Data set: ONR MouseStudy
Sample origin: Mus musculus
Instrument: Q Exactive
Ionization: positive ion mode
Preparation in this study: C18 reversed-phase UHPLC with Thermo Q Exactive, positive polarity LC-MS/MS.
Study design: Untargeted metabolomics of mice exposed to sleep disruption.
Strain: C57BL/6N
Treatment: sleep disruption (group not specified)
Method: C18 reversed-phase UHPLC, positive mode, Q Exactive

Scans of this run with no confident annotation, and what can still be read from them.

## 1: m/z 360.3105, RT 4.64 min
(81.070,999) [C6H9+], (95.085,978) [C7H11+], (279.231,862) [C18H31O2+ (C2H11NO2 lost)], (109.101,671) [C8H13+], (123.117,475) [C9H15+], (67.055,426) [C5H7+], (261.220,368) [C18H29O+ (C2H13NO3 lost)], (107.085,343) [C8H11+], (173.117,342) [C9H17O3+], (121.101,300) [C9H13+], (133.101,258) [C10H13+], (297.241,256) [C18H33O3+ (C2H9NO lost)], (147.117,239) [C11H15+], (135.117,230) [C10H15+]
Which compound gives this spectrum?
C20H42NO4+; most likely C20H38O4 as [M+NH4]+. No structure assigned.

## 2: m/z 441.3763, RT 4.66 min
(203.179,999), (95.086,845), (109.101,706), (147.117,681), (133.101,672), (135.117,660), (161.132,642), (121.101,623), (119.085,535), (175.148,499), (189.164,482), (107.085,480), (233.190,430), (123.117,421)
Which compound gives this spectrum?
Tentative formulas, best first: C27H53O2S+ (100% of fragment height). Low-mass fragments fit 161.132 C12H17+, 147.117 C11H15+, 135.117 C10H15+, 133.101 C10H13+, 123.117 C9H15+, 121.101 C9H13+, 119.085 C9H11+, 109.101 C8H13+, 107.085 C8H11+, 95.086 C7H11+.

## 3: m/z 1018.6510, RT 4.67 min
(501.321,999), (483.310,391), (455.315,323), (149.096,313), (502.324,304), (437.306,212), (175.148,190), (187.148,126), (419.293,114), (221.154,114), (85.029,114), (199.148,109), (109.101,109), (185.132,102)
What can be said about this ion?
Low-mass fragments fit 109.101 C8H13+, 85.029 C4H5O2+.

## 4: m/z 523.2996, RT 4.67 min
(523.302,999) [precursor], (109.101,120) [C8H13+], (75.027,116), (81.070,111) [C6H9+], (95.086,98) [C7H11+], (159.117,89) [C12H15+], (133.101,78) [C10H13+], (145.101,72) [C11H13+], (121.101,71) [C9H13+], (69.070,67) [C5H9+], (93.070,60) [C7H9+], (119.085,40) [C9H11+], (107.085,39) [C8H11+], (135.117,38) [C10H15+]
Identity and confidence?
C30H44NaO6+; most likely C30H44O6 as [M+Na]+. No structure assigned. This ion alone may not settle the call.

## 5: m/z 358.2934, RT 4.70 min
(135.117,999) [C10H15+], (95.085,861) [C7H11+], (147.117,822) [C11H15+], (81.070,819) [C6H9+], (121.101,797) [C9H13+], (109.101,795) [C8H13+], (161.132,752) [C12H17+], (149.133,713) [C11H17+], (107.085,689) [C8H11+], (215.179,581), (119.085,500) [C9H11+], (133.101,486) [C10H13+], (247.169,479), (201.164,436)
What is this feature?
The ion is C20H40NO4+. A better scan would help confirm this.

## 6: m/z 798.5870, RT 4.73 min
(391.284,999) [C24H39O4+], (373.274,790) [C24H37O3+], (309.257,576) [C23H33+], (355.263,516) [C24H35O2+], (392.288,217), (374.277,186), (337.252,162) [C24H33O+], (310.260,124), (145.101,115) [C11H13+], (356.266,112), (149.132,51) [C11H17+], (215.180,48) [C16H23+], (319.241,46) [C24H31+], (245.153,31)
Annotation?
Likely 12-Ketolithocholic acid, CC(CCC(=O)O)C1CCC2C3CCC4CC(O)CCC4(C)C3CC(=O)C12C or a close isomer (C24H38O4, [2M+NH4]+). This ion alone may not settle the call.

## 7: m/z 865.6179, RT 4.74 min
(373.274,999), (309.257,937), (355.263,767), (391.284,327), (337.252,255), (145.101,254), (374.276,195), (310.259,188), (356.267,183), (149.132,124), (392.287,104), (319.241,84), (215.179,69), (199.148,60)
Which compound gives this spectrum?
Low-mass fragments fit 149.132 C11H17+, 145.101 C11H13+.

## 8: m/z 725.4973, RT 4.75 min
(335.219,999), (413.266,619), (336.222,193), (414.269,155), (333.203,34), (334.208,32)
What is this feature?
Best ion formula, uncertain: C44H69O8+. This ion alone may not settle the call.
